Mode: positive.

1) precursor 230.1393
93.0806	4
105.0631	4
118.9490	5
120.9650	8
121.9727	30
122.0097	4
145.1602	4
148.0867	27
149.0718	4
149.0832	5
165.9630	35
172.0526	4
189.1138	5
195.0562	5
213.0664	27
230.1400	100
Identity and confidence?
Best ion formula, uncertain: C12H16N5+. This scan alone may not settle the call. Eluted at 6.0 min.

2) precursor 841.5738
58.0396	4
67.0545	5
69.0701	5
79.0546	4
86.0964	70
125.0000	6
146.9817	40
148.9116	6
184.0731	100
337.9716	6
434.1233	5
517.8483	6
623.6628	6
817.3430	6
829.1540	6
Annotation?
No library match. No confident formula. Eluted at 6.0 min.

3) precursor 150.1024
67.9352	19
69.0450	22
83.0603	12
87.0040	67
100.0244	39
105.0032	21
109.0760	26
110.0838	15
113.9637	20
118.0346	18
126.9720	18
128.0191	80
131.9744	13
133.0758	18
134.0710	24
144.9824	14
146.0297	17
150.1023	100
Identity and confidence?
Ion formula C8H12N3+; adduct and structure open. This scan alone may not settle the call. Some main peaks are unassigned, so the spectrum may be mixed. Eluted at 6.1 min.

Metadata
Acquired on: Q Exactive
Study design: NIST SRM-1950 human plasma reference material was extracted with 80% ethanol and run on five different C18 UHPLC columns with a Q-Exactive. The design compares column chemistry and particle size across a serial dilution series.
Run type: blank
Method: Luna 1.6 um C18 PS
Project: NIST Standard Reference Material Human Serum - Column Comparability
